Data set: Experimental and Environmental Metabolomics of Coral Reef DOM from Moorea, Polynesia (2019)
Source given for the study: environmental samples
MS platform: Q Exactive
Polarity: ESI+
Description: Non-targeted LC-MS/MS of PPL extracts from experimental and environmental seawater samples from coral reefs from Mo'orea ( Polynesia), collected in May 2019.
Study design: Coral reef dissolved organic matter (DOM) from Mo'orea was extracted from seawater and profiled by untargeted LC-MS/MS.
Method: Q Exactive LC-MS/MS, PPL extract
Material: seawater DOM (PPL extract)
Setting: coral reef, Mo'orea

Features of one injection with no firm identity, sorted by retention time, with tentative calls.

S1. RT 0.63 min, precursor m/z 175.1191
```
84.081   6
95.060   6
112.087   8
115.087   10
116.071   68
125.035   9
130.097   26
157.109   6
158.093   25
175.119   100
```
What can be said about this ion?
Likely Arginine, NC(N)=NCCCC(N)C(=O)O (C6H14N4O2, [M+H]+). Likely class: Carboxylic acids and derivatives. (p = 0.86).
Assigned peaks: 84.081 C5H10N+ (CH5N3O2 lost) | 95.060 C5H7N2+ (CH8N2O2 lost) | 112.087 C5H10N3+ (CH5NO2 lost) | 115.087 C5H11N2O+ (CH4N2O lost) | 116.071 C5H10NO2+ (piece *CCCC(N)C(=O)O) | 130.097 C5H12N3O+ (CH3NO lost) | 157.109 C6H13N4O+ (H2O lost) | 158.093 C6H12N3O2+ (NH3 lost) | 175.119 precursor
Possible structures for C6H14N4O2 [M+H]+ (probability): Arginine, NC(N)=NCCCC(N)C(=O)O 0.86 | none of these 0.14

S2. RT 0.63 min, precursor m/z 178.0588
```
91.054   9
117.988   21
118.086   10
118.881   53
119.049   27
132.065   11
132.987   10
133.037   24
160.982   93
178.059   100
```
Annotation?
Ion formula C6H9N3NaO2+; adduct and structure open. This ion alone may not settle the call.

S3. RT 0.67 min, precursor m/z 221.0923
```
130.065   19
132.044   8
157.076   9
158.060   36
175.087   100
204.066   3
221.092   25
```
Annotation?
[M+H]+ of C11H12N2O3; best candidate, uncertain: Oxindolylalanine, NC(CC1C(=O)Nc2ccccc21)C(=O)O. Likely class: Indoles and derivatives. (p = 0.64).
Assigned peaks: 130.065 C9H8N+ (C2H5NO3 lost) | 132.044 C8H6NO+ (C3H7NO2 lost) | 157.076 C10H9N2+ (CH2O2 + H2O lost) | 158.060 C10H8NO+ (CH5NO2 lost) | 175.087 C10H11N2O+ (CH2O2 lost) | 221.092 precursor
Possible structures for C11H12N2O3 [M+H]+ (probability): Oxindolylalanine, NC(CC1C(=O)Nc2ccccc21)C(=O)O 0.64 | O=C(O)C1CC2c3ccccc3NOC2N1 0.04 | 2-(3-amino-2-oxo-3,4-dihydro-1H-quinolin-4-yl)acetic acid, NC1C(=O)Nc2ccccc2C1CC(=O)O 0.04 | O=C(O)C1CC2(O)c3ccccc3NC2N1 0.03 | none of these 0.25

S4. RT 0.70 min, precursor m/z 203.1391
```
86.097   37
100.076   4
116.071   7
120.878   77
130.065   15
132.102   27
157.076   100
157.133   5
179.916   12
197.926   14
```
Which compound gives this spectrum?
Best ion formula, uncertain: C9H19N2O3+. Some main peaks are unassigned, so the spectrum may be mixed.

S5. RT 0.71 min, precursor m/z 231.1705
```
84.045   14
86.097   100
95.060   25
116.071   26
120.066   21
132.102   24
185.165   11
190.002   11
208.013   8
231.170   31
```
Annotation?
C11H23N2O3+; most likely C11H22N2O3 as [M+H]+. No structure assigned. Likely class: Carboxylic acids and derivatives. (p = 0.83).
Assigned peaks: 84.045 C4H6NO+ (C7H17NO2 lost) | 86.097 C5H12N+ (C6H11NO3 lost) | 95.060 C5H7N2+ (C6H16O3 lost) | 116.071 C5H10NO2+ (C6H13NO lost) | 120.066 C4H10NO3+ (C7H13N lost) | 132.102 C6H14NO2+ (C5H9NO lost) | 185.165 C10H21N2O+ (CH2O2 lost) | 231.170 precursor

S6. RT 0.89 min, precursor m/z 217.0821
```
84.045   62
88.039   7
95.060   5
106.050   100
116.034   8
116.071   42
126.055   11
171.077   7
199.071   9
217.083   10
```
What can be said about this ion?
Tentatively O=C1CCC(C(=O)NC(CO)C(=O)O)N1 or a related isomer (C8H12N2O5, [M+H]+). Likely class: Carboxylic acids and derivatives. (p = 0.52).
Assigned peaks: 84.045 C4H6NO+ (C4H7NO4 lost) | 88.039 C3H6NO2+ (C5H7NO3 lost) | 95.060 C5H7N2+ (C3H6O5 lost) | 106.050 C3H8NO3+ (C5H5NO2 lost) | 116.034 C4H6NO3+ (C4H7NO2 lost) | 116.071 C5H10NO2+ (C3H3NO3 lost) | 126.055 C6H8NO2+ (C2H5NO3 lost) | 171.077 C7H11N2O3+ (CH2O2 lost) | 199.071 C8H11N2O4+ (H2O lost) | 217.083 precursor
Possible structures (probability): O=C1CCC(C(=O)NC(CO)C(=O)O)N1 as [M+H]+ 0.52 | H-glu-ser-oh, NC(CCC(=O)O)C(=O)NC(CO)C(=O)O as [M+H-H2O]+ 0.06 | none of these 0.42

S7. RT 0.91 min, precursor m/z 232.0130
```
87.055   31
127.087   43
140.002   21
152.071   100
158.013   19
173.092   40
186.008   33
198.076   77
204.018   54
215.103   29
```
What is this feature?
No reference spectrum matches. Formula: undetermined. Precursor loses CO to 204.018, CH2O2 to 186.008, C2H2O3 to 158.013.

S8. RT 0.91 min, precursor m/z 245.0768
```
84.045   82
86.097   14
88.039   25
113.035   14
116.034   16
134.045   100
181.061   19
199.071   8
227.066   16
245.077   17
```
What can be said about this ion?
Tentatively PyroGlu-Asp, O=C(O)CC(NC(=O)C1CCC(=O)N1)C(=O)O or a related isomer (C9H12N2O6, [M+H]+). (p = 0.64).
Assigned peaks: 84.045 C4H6NO+ (C5H7NO5 lost) | 88.039 C3H6NO2+ (C6H7NO4 lost) | 113.035 C4H5N2O2+ (C5H8O4 lost) | 116.034 C4H6NO3+ (C5H7NO3 lost) | 134.045 C4H8NO4+ (C5H5NO2 lost) | 181.061 C8H9N2O3+ (CH2O2 + H2O lost) | 199.071 C8H11N2O4+ (CH2O2 lost) | 227.066 C9H11N2O5+ (H2O lost) | 245.077 precursor
Possible structures for C9H12N2O6 [M+H]+ (probability): PyroGlu-Asp, O=C(O)CC(NC(=O)C1CCC(=O)N1)C(=O)O 0.64 | none of these 0.36

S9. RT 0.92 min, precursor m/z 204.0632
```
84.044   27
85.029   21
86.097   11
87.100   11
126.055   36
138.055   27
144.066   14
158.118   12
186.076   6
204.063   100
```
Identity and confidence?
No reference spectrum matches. Formula: undetermined. By mass alone: 138.055 C7H8NO2+, 126.055 C6H8NO2+, 85.029 C4H5O2+, 84.044 C4H6NO+. Commonly read as 84.044 (glutamate or glutamine fragment), though other structures fit.

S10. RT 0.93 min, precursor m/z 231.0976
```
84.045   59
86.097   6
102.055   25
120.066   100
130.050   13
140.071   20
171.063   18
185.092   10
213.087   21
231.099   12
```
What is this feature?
Tentatively Glu-Thr, CC(O)C(NC(=O)C(N)CCC(=O)O)C(=O)O or a related isomer (C9H16N2O6, [M+H-H2O]+). Likely class: Carboxylic acids and derivatives. (p = 0.61).
Assigned peaks: 84.045 C4H6NO+ (C5H9NO4 lost) | 86.097 C5H12N+ (C4H3NO5 lost) | 102.055 C4H8NO2+ (C5H7NO3 lost) | 120.066 C4H10NO3+ (C5H5NO2 lost) | 130.050 C5H8NO3+ (C4H7NO2 lost) | 140.071 C7H10NO2+ (C2H5NO3 lost) | 185.092 C8H13N2O3+ (CH2O2 lost) | 213.087 C9H13N2O4+ (H2O lost) | 231.099 precursor
Possible structures (probability): CC(O)C(NC(=O)C1CCC(=O)N1)C(=O)O as [M+H]+ 0.25 | Glu-Thr, CC(O)C(NC(=O)C(N)CCC(=O)O)C(=O)O as [M+H-H2O]+ 0.20 | gamma-glutamylthreonine, CC(O)C(NC(=O)CCC(N)C(=O)O)C(=O)O as [M+H-H2O]+ 0.04 | none of these 0.51

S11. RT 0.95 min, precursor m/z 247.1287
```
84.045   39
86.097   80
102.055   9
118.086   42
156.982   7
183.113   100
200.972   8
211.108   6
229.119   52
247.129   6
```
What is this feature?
Tentatively H-glu-val-oh, CC(C)C(NC(=O)C(N)CCC(=O)O)C(=O)O or a related isomer (C10H18N2O5, [M+H]+). Likely class: Carboxylic acids and derivatives. (p = 0.53).
Assigned peaks: 84.045 C4H6NO+ (C6H13NO4 lost) | 86.097 C5H12N+ (C5H7NO5 lost) | 102.055 C4H8NO2+ (C6H11NO3 lost) | 118.086 C5H12NO2+ (C5H7NO3 lost) | 183.113 C9H15N2O2+ (CH2O2 + H2O lost) | 211.108 C10H15N2O3+ (2 H2O lost) | 229.119 C10H17N2O4+ (H2O lost) | 247.129 precursor
Possible structures for C10H18N2O5 [M+H]+ (probability): H-glu-val-oh, CC(C)C(NC(=O)C(N)CCC(=O)O)C(=O)O 0.53 | none of these 0.47

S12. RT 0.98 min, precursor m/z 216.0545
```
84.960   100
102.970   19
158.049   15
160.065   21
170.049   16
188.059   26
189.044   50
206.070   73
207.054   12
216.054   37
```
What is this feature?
Likely calcium adduct ion: CaC7H14NO4+. (p = 0.73)

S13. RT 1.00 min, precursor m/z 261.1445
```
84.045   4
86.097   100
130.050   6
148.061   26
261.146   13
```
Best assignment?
[M+H]+ of C11H20N2O5; probably Leu-Glu, CC(C)CC(N)C(=O)NC(CCC(=O)O)C(=O)O or a near isomer. Likely class: Carboxylic acids and derivatives. (p = 0.88).
Assigned peaks: 86.097 C5H12N+ (C6H9NO5 lost) | 130.050 C5H8NO3+ (C6H13NO2 lost) | 148.061 C5H10NO4+ (C6H11NO lost) | 261.146 precursor
Possible structures for C11H20N2O5 [M+H]+ (probability): Leu-Glu, CC(C)CC(N)C(=O)NC(CCC(=O)O)C(=O)O 0.88 | none of these 0.12

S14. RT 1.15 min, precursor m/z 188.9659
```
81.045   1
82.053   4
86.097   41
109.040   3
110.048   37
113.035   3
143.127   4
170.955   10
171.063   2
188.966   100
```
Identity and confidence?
C5H6BrN2O+; most likely C5H5BrN2O as [M+H]+. No structure assigned. (p = 0.77).
Assigned peaks: 109.040 C5H5N2O+ (HBr lost) | 110.048 C5H6N2O+• | 170.955 C5H4BrN2+ (H2O lost) | 188.966 precursor
Possible structures for C5H5BrN2O [M+H]+ (probability): 2-bromo-1-(1H-imidazol-5-yl)ethanone, O=C(CBr)c1cnc[nH]1 0.49 | none of these 0.51

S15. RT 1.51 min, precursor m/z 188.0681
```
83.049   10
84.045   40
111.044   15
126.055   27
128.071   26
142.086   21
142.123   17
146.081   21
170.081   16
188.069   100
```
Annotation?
Best ion formula, uncertain: C9H11NNaO2+. This ion alone may not settle the call. (p = 0.84).
Assigned peaks: 83.049 C5H7O+ (C4H4NNaO lost) | 84.045 C4H6NO+ (C5H5NaO lost) | 111.044 C6H7O2+ (C3H4NNa lost) | 126.055 C6H8NO2+ (C3H3Na lost) | 128.071 C6H10NO2+ (C3HNa lost) | 188.069 precursor

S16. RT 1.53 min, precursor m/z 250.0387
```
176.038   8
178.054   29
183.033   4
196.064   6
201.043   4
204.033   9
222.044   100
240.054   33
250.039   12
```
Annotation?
Likely calcium adduct ion: CaC10H12NO4+. (p = 0.94)

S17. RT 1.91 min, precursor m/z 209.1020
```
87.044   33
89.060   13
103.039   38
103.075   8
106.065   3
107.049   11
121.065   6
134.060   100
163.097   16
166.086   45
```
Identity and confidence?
Best ion formula, uncertain: C8H17O6+. Some main peaks are unassigned, so the spectrum may be mixed.

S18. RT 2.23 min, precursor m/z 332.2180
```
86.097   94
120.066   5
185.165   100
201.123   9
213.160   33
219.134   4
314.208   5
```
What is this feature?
Tentatively Leu-Val-Thr, CC(C)CC(N)C(=O)NC(C(=O)NC(C(=O)O)C(C)O)C(C)C or a related isomer (C15H29N3O5, [M+H]+). Likely class: Polypeptides. (p = 0.50).
Assigned peaks: 86.097 C5H12N+ | 120.066 C4H10NO3+ | 185.165 C10H21N2O+ (C5H9NO4 lost) | 201.123 C9H17N2O3+ (C6H13NO2 lost) | 213.160 C11H21N2O2+ (C4H9NO3 lost) | 219.134 C9H19N2O4+ (C6H11NO lost) | 314.208 C15H28N3O4+ (H2O lost)
Possible structures for C15H29N3O5 [M+H]+ (probability): Leu-Val-Thr, CC(C)CC(N)C(=O)NC(C(=O)NC(C(=O)O)C(C)O)C(C)C 0.09 | Val-Leu-Thr, CC(C)CC(NC(=O)C(N)C(C)C)C(=O)NC(C(=O)O)C(C)O 0.05 | Ile-Val-Thr, CCC(C)C(N)C(=O)NC(C(=O)NC(C(=O)O)C(C)O)C(C)C 0.04 | none of these 0.82

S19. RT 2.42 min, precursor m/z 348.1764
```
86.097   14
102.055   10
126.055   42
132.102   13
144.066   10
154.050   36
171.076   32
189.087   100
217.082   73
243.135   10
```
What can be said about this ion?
Tentatively Ser-Glu-Ile, CCC(C)C(NC(=O)C(CCC(=O)O)NC(=O)C(N)CO)C(=O)O or a related isomer (C14H25N3O7, [M+H]+). Likely class: Carboxylic acids and derivatives. (p = 0.52).
Assigned peaks: 86.097 C5H12N+ | 102.055 C4H8NO2+ | 126.055 C6H8NO2+ | 132.102 C6H14NO2+ | 144.066 C6H10NO3+ | 154.050 C7H8NO3+ (C7H18N2O4 lost) | 171.076 C7H11N2O3+ (C7H15NO4 lost) | 189.087 C7H13N2O4+ (C7H13NO3 lost) | 217.082 C8H13N2O5+ (C6H13NO2 lost) | 243.135 C11H19N2O4+ (C3H7NO3 lost)
Possible structures for C14H25N3O7 [M+H]+ (probability): Ser-Glu-Leu, CC(C)CC(NC(=O)C(CCC(=O)O)NC(=O)C(N)CO)C(=O)O 0.24 | Ser-Glu-Ile, CCC(C)C(NC(=O)C(CCC(=O)O)NC(=O)C(N)CO)C(=O)O 0.07 | none of these 0.69

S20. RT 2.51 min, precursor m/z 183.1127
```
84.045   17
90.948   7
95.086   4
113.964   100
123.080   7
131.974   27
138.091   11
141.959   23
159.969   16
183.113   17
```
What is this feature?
Best ion formula, uncertain: C9H15N2O2+. Possibly formed in the source. Some main peaks are unassigned, so the spectrum may be mixed.

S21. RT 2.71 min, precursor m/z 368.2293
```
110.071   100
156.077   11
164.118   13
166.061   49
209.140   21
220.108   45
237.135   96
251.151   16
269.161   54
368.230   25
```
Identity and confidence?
Tentatively CC(C)CC(NC(=O)C(Cc1cnc[nH]1)NC(=O)C(N)C(C)C)C(=O)O or a related isomer (C17H29N5O4, [M+H]+). Likely class: Polypeptides. (p = 0.52).
Assigned peaks: 110.071 C5H8N3+ | 156.077 C6H10N3O2+ | 164.118 C9H14N3+ | 166.061 C7H8N3O2+ | 209.140 C10H17N4O+ (C7H13NO3 lost) | 220.108 C11H14N3O2+ (C6H16N2O2 lost) | 237.135 C11H17N4O2+ (C6H13NO2 lost) | 251.151 C12H19N4O2+ (C5H11NO2 lost) | 269.161 C12H21N4O3+ (C5H9NO lost) | 368.230 precursor
Possible structures for C17H29N5O4 [M+H]+ (probability): CCC(C)C(NC(=O)C(Cc1cnc[nH]1)NC(=O)C(N)C(C)C)C(=O)O 0.12 | CC(C)CC(NC(=O)C(Cc1cnc[nH]1)NC(=O)C(N)C(C)C)C(=O)O 0.12 | none of these 0.76

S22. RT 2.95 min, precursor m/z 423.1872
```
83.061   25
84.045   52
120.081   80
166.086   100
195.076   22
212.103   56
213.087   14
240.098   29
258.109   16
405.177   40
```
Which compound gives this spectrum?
C19H27N4O7+; most likely C19H26N4O7 as [M+H]+. No structure assigned. (p = 0.96).
Assigned peaks: 83.061 C4H7N2+ | 84.045 C4H6NO+ | 120.081 C8H10N+ | 166.086 C9H12NO2+ | 195.076 C9H11N2O3+ | 212.103 C9H14N3O3+ | 213.087 C9H13N2O4+ | 240.098 C10H14N3O4+ (C9H13NO3 lost) | 258.109 C10H16N3O5+ (C9H11NO2 lost) | 405.177 C19H25N4O6+ (H2O lost)
Possible structures for C19H26N4O7 [M+H]+ (probability): Gln-Glu-Phe, NC(=O)CCC(N)C(=O)NC(CCC(=O)O)C(=O)NC(Cc1ccccc1)C(=O)O 0.27 | Glu-Gln-Phe, NC(=O)CCC(NC(=O)C(N)CCC(=O)O)C(=O)NC(Cc1ccccc1)C(=O)O 0.10 | none of these 0.63

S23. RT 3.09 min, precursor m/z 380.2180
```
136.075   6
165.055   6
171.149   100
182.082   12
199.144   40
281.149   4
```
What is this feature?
Tentatively Val-Val-Tyr, CC(C)C(N)C(=O)NC(C(=O)NC(Cc1ccc(O)cc1)C(=O)O)C(C)C or a related isomer (C19H29N3O5, [M+H]+). (p = 0.68).
Assigned peaks: 136.075 C8H10NO+ | 165.055 C9H9O3+ | 171.149 C9H19N2O+ | 182.082 C9H12NO3+ (C10H18N2O2 lost) | 199.144 C10H19N2O2+ (C9H11NO3 lost)
Possible structures for C19H29N3O5 [M+H]+ (probability): Val-Val-Tyr, CC(C)C(N)C(=O)NC(C(=O)NC(Cc1ccc(O)cc1)C(=O)O)C(C)C 0.68 | none of these 0.32

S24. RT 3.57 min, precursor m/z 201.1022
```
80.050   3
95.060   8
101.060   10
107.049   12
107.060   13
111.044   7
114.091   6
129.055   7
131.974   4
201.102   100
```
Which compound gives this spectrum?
C12H13N2O+; most likely C12H12N2O as [M+H]+. No structure assigned.

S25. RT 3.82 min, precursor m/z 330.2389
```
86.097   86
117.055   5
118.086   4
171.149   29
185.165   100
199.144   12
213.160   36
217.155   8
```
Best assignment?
Tentatively Ile-Val-Val, CCC(C)C(N)C(=O)NC(C(=O)NC(C(=O)O)C(C)C)C(C)C or a related isomer (C16H31N3O4, [M+H]+). Likely class: Polypeptides. (p = 0.52).
Assigned peaks: 86.097 C5H12N+ | 117.055 C5H9O3+ | 171.149 C9H19N2O+ (C7H13NO3 lost) | 185.165 C10H21N2O+ (C6H11NO3 lost) | 199.144 C10H19N2O2+ (C6H13NO2 lost) | 213.160 C11H21N2O2+ (C5H11NO2 lost) | 217.155 C10H21N2O3+ (C6H11NO lost)
Possible structures for C16H31N3O4 [M+H]+ (probability): Ile-Val-Val, CCC(C)C(N)C(=O)NC(C(=O)NC(C(=O)O)C(C)C)C(C)C 0.22 | Leu-Val-Val, CC(C)CC(N)C(=O)NC(C(=O)NC(C(=O)O)C(C)C)C(C)C 0.19 | Val-Leu-Val, CC(C)CC(NC(=O)C(N)C(C)C)C(=O)NC(C(=O)O)C(C)C 0.03 | none of these 0.56

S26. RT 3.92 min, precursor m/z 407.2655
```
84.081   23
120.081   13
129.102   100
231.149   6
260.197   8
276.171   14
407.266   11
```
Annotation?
Tentatively Lys-Phe-Leu, CC(C)CC(NC(=O)C(Cc1ccccc1)NC(=O)C(N)CCCCN)C(=O)O or a related isomer (C21H34N4O4, [M+H]+). Likely class: Polypeptides. (p = 0.52).
Assigned peaks: 84.081 C5H10N+ | 120.081 C8H10N+ | 129.102 C6H13N2O+ | 231.149 C14H19N2O+ (C7H16N2O3 lost) | 260.197 C12H26N3O3+ (C9H9NO lost) | 276.171 C15H22N3O2+ (C6H13NO2 lost) | 407.266 precursor
Possible structures for C21H34N4O4 [M+H]+ (probability): Lys-Phe-Leu, CC(C)CC(NC(=O)C(Cc1ccccc1)NC(=O)C(N)CCCCN)C(=O)O 0.08 | Lys-Phe-Ile, CCC(C)C(NC(=O)C(Cc1ccccc1)NC(=O)C(N)CCCCN)C(=O)O 0.05 | none of these 0.87

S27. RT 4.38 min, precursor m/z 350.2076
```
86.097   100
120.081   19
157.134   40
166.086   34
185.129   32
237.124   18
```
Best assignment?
[M+H]+ of C18H27N3O4; probably Ile-Ala-Phe, CCC(C)C(N)C(=O)NC(C)C(=O)NC(Cc1ccccc1)C(=O)O or a near isomer. (p = 0.73).
Assigned peaks: 86.097 C5H12N+ | 120.081 C8H10N+ | 157.134 C8H17N2O+ (C10H11NO3 lost) | 166.086 C9H12NO2+ (C9H16N2O2 lost) | 185.129 C9H17N2O2+ (C9H11NO2 lost) | 237.124 C12H17N2O3+ (C6H11NO lost)
Possible structures for C18H27N3O4 [M+H]+ (probability): Ile-Ala-Phe, CCC(C)C(N)C(=O)NC(C)C(=O)NC(Cc1ccccc1)C(=O)O 0.73 | Leu-Ala-Phe, CC(C)CC(N)C(=O)NC(C)C(=O)NC(Cc1ccccc1)C(=O)O 0.06 | none of these 0.21

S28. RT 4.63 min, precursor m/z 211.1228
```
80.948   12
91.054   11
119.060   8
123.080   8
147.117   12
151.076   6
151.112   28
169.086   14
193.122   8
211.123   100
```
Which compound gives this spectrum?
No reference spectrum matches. Formula: undetermined. By mass alone: 147.117 C11H15+, 119.060 C7H7N2+, 91.054 C7H7+. Commonly read as 91.054 (benzyl or tropylium), though other structures fit.

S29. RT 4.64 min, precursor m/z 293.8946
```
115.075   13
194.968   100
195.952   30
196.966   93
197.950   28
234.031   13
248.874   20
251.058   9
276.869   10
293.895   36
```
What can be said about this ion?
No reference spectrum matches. Formula: undetermined. Precursor loses NH3 to 276.869, CH3NO to 248.874.

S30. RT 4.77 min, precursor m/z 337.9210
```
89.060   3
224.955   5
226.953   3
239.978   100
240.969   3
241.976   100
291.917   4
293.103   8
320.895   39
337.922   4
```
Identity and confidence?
Reads as inorganic or metal-containing ion. (p = 0.65)

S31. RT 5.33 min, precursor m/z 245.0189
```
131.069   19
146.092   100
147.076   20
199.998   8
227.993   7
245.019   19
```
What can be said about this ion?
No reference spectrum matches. Formula: undetermined.

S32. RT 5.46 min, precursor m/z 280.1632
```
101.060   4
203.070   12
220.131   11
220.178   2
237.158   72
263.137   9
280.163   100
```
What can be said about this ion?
C12H23N3NaO3+; most likely C12H23N3O3 as [M+Na]+. No structure assigned. Likely class: Carboxylic acids and derivatives. (p = 0.75).
Assigned peaks: 101.060 C5H9O2+ (C7H14N3NaO lost) | 220.131 C11H19NNaO2+ (CH4N2O lost) | 237.158 C11H22N2NaO2+ (HNCO lost) | 263.137 C12H20N2NaO3+ (NH3 lost) | 280.163 precursor

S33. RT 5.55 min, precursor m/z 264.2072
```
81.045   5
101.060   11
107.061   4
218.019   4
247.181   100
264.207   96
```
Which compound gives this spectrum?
C15H26N3O+; most likely C15H25N3O as [M+H]+. No structure assigned. (p = 0.79).
Assigned peaks: 81.045 C4H5N2+ (C11H21NO lost) | 247.181 C15H23N2O+ (NH3 lost) | 264.207 precursor
Possible structures for C15H25N3O [M+H]+ (probability): 4-[4-(2-methoxyphenyl)piperazin-1-yl]butan-1-amine, COc1ccccc1N1CCN(CCCCN)CC1 0.11 | NC1CC(=O)N2CC3CCCN4CCCC(C34)C2C1 0.04 | none of these 0.85

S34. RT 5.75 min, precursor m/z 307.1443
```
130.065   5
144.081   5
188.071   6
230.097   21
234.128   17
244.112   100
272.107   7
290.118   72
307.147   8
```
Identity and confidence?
Likely O=C(O)C1Cc2c([nH]c3ccccc23)C(Cc2ccccc2)N1 (C19H18N2O2, [M+H]+). (p = 0.70).
Assigned peaks: 130.065 C9H8N+ indolylmethyl (quinolinium) | 144.081 C10H10N+ (C9H9NO2 lost) | 188.071 C11H10NO2+ (C8H9N lost) | 230.097 C17H12N+ (C2H7NO2 lost) | 234.128 C17H16N+ (C2H3NO2 lost) | 244.112 C18H14N+ (CH5NO2 lost) | 272.107 C19H14NO+ (H2O + NH3 lost) | 290.118 C19H16NO2+ (NH3 lost) | 307.147 precursor
Possible structures for C19H18N2O2 [M+H]+ (probability): O=C(O)C1Cc2c([nH]c3ccccc23)C(Cc2ccccc2)N1 0.70 | none of these 0.30
